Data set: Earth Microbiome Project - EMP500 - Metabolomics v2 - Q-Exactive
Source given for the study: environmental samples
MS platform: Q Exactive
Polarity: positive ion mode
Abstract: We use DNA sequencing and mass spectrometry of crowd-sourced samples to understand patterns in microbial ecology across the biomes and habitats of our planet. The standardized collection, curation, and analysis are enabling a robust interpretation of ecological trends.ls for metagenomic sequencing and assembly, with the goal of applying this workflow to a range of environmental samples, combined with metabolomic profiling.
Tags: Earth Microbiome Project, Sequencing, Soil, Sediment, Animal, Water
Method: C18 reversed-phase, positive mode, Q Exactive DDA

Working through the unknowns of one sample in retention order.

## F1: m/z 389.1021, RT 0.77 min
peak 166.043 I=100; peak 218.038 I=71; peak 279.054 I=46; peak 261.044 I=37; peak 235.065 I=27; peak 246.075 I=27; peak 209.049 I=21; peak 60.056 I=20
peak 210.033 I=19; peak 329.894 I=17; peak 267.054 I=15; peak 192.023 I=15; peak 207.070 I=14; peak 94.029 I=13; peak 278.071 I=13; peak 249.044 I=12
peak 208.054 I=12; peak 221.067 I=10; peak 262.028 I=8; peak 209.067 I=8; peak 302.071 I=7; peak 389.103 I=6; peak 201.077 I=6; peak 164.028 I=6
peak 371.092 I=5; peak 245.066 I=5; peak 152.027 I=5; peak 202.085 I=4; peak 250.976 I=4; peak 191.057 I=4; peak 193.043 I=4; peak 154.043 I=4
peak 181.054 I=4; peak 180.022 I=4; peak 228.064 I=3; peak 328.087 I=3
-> By mass alone: 94.029 C5H4NO+. No formula scored well. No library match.

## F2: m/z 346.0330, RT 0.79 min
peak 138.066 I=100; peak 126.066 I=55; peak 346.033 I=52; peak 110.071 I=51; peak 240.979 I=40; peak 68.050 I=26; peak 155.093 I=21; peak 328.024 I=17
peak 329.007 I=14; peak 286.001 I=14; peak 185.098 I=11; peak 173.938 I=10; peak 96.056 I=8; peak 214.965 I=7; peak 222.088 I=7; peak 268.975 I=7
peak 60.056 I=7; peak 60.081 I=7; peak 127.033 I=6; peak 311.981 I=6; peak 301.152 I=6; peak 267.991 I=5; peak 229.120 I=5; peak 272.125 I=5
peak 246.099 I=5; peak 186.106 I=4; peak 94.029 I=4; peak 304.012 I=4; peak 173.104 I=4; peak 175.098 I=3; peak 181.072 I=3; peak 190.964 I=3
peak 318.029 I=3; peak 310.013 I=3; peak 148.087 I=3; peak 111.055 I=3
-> Neutral losses: NH3 to 329.007. By mass alone: 138.066 C6H8N3O+, 126.066 C5H8N3O+, 110.071 C5H8N3+, 96.056 C4H6N3+, 68.050 C4H6N+. Often a marker: 110.071 (histidine immonium); isomers are possible. Ranked ion formulas (unconfirmed): C11H12N3O8S+ (score 0.24, explains 71%). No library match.

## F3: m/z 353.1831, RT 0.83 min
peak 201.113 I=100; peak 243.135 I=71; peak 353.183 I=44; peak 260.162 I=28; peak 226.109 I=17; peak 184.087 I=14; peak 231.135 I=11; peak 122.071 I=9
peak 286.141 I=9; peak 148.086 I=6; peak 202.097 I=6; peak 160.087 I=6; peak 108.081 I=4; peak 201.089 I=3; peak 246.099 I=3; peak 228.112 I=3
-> Best ion formula, uncertain: C17H21N8O+. Estimated probability 0.63.
Peak formulas, by exact mass: 122.071: C6H8N3+ | 148.086: C8H10N3+ | 160.087: C9H10N3+ loss of C8H11N5O | 184.087: C11H10N3+ loss of C6H11N5O | 201.113: C11H13N4+ loss of C6H8N4O | 202.097: C11H12N3O+ loss of C6H9N5 | 226.109: C12H12N5+ loss of C5H9N3O | 231.135: C11H15N6+ loss of C6H6N2O | 243.135: C12H15N6+ loss of C5H6N2O | 260.162: C12H18N7+ loss of C5H3NO | 286.141: C13H16N7O+ loss of C4H5N | 353.183: C17H21N8O+ precursor

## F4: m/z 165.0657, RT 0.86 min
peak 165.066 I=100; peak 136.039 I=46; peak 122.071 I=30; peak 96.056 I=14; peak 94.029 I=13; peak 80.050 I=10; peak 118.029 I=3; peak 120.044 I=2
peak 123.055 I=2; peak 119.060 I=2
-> Tentatively O=C1CCNC(=O)c2[nH]ccc21 (C8H8N2O2, [M+H]+). Estimated probability 0.50.
Structure candidates for C8H8N2O2 [M+H]+, most likely first: O=C1CCNC(=O)c2[nH]ccc21, p=50% | 6-(1H-pyrrol-2-yl)-2,3-dihydro-1,3-oxazin-4-one, O=C1C=C(c2ccc[nH]2)OCN1, p=4% | 1,5,6,7-tetrahydropyrrolo[3,2-c]azepine-4,8-dione, O=C1NCCC(=O)c2[nH]ccc21, p=4% | something else, p=42%
Peak formulas, by exact mass: 80.050: C5H6N+ loss of C3H3NO2 | 94.029: C5H4NO+ loss of C3H5NO | 118.029: C7H4NO+ loss of CH5NO | 119.060: C7H7N2+ loss of CH2O2 | 120.044: C7H6NO+ loss of CH3NO | 123.055: C6H7N2O+ loss of C2H2O | 136.039: C7H6NO2+ loss of CH3N | 165.066: C8H9N2O2+ precursor

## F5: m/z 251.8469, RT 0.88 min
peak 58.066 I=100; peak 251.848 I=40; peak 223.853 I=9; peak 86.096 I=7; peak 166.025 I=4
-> No formula scored well. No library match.

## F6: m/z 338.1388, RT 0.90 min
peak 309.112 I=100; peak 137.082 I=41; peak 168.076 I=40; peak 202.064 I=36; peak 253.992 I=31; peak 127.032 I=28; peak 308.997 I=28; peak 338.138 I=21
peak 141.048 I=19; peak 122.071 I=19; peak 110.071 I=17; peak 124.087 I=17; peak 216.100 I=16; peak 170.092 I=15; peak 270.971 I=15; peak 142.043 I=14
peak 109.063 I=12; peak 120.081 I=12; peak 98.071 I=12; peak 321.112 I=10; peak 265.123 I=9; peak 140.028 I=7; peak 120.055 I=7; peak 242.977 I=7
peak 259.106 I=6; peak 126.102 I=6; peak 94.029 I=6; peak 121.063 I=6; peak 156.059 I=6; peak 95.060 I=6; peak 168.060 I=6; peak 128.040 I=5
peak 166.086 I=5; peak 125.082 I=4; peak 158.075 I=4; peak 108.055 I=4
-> By mass alone: 170.092 C7H12N3O2+, 168.076 C7H10N3O2+, 137.082 C6H9N4+, 126.102 C6H12N3+, 124.087 C6H10N3+, 122.071 C6H8N3+, 120.081 C8H10N+, 120.055 C6H6N3+, 110.071 C5H8N3+, 98.071 C4H8N3+, 95.060 C5H7N2+, 94.029 C5H4NO+. Often a marker: 110.071 (histidine immonium); isomers are possible. No formula scored well. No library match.

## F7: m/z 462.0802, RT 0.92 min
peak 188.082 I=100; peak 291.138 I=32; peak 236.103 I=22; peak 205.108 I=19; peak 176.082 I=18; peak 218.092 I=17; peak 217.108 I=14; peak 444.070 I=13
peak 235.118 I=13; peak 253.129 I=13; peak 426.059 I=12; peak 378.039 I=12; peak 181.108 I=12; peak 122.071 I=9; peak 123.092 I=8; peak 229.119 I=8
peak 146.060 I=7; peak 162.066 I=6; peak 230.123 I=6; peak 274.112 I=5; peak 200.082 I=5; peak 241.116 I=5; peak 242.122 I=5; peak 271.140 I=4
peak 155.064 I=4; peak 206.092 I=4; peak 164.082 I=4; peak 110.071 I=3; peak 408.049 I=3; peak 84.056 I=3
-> Neutral losses: H2O to 444.070, 2 H2O to 426.059. By mass alone: 123.092 C7H11N2+, 122.071 C6H8N3+. No formula scored well. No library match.

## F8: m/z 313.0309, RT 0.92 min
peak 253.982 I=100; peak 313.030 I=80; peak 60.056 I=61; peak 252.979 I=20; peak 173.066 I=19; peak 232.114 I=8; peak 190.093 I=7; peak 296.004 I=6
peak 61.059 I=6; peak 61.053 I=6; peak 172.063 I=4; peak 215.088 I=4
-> Ranked ion formulas (unconfirmed): C15H10ClN4S+ (score 0.39, explains 46%). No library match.

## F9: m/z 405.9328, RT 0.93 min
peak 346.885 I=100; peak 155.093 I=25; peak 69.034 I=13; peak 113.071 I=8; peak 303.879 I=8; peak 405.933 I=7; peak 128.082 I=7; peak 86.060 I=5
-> By mass alone: 155.093 C6H11N4O+, 128.082 C5H10N3O+, 113.071 C5H9N2O+, 69.034 C4H5O+. No formula scored well. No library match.

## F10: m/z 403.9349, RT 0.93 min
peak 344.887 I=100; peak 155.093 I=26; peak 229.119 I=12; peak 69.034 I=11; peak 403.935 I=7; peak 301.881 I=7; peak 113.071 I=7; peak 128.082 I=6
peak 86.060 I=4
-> Likely formula C11H11Br2N5O2 ([M+H]+, ion C11H12Br2N5O2+). Estimated probability 0.73.
Structure candidates for C11H11Br2N5O2 [M+H]+, most likely first: Dibromoagelaspongin, NC1=NC2(O)CCCN3C(=O)c4cc(Br)c(Br)n4C32N1, p=8% | NC1=NC23CCCN2C(=O)c2cc(Br)c(Br)n2C3(O)N1, p=7% | something else, p=85%
Peak formulas, by exact mass: 69.034: C4H5O+ | 86.060: C4H8NO+ | 113.071: C5H9N2O+ | 128.082: C5H10N3O+ | 155.093: C6H11N4O+ | 301.881: C9H6Br2NO+ loss of C2H6N4O | 344.887: C10H7Br2N2O2+ loss of CH5N3 | 403.935: C11H12Br2N5O2+ precursor

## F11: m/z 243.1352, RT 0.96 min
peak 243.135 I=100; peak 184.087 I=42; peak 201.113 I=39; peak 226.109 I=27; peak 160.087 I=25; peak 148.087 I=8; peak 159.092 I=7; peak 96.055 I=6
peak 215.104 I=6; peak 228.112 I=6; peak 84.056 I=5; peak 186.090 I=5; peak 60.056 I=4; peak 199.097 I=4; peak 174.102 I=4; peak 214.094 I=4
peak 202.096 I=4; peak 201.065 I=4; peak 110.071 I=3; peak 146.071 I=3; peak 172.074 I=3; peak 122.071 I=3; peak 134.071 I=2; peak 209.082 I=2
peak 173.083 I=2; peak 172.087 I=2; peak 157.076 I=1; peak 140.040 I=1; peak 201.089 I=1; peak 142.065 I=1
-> Likely formula C12H14N6 ([M+H]+, ion C12H15N6+). Estimated probability 0.84.
Peak formulas, by exact mass: 84.056: C3H6N3+ loss of C9H9N3 | 96.055: C4H6N3+ loss of C8H9N3 | 110.071: C5H8N3+ loss of C7H7N3 | 122.071: C6H8N3+ loss of C6H7N3 | 134.071: C7H8N3+ loss of C5H7N3 | 146.071: C8H8N3+ loss of C4H7N3 | 148.087: C8H10N3+ loss of C4H5N3 | 159.092: C10H11N2+ loss of C2H4N4 | 160.087: C9H10N3+ loss of C3H5N3 | 172.087: C10H10N3+ loss of C2H5N3 | 173.083: C9H9N4+ loss of C3H6N2 | 174.102: C10H12N3+ loss of C2H3N3 | 184.087: C11H10N3+ loss of CH5N3 | 199.097: C11H11N4+ loss of CH4N2 | 201.113: C11H13N4+ loss of CH2N2 | 215.104: C10H11N6+ loss of C2H4 | 226.109: C12H12N5+ loss of NH3 | 243.135: C12H15N6+ precursor

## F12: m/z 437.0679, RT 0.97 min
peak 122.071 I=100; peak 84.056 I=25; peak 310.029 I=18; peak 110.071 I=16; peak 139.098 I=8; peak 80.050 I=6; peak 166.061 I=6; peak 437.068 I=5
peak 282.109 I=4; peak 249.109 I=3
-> By mass alone: 139.098 C6H11N4+, 122.071 C6H8N3+, 110.071 C5H8N3+, 84.056 C3H6N3+, 80.050 C5H6N+. Often a marker: 110.071 (histidine immonium); isomers are possible. No formula scored well. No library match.

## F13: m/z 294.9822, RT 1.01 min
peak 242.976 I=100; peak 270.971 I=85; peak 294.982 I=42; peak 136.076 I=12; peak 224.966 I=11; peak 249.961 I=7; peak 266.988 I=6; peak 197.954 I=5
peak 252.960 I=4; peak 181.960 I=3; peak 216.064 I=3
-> Likely inorganic or metal-containing ion. Estimated probability 0.80.

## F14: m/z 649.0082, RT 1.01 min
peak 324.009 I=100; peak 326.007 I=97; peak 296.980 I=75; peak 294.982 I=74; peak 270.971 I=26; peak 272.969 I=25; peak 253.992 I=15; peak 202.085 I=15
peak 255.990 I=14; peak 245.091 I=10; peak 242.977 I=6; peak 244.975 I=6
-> Best ion formula, uncertain: C22H21Br2N10O4+. The selected precursor is its M+2 isotope peak. Estimated probability 0.73.

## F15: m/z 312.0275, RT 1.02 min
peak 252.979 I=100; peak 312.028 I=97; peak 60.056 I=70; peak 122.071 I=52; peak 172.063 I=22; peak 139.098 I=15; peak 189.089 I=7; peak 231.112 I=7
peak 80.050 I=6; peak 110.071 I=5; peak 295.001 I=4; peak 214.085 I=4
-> By mass alone: 122.071 C6H8N3+, 110.071 C5H8N3+, 80.050 C5H6N+. Ranked ion formulas (unconfirmed): C11H10N3O6S+ (score 0.17, explains 75%). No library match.
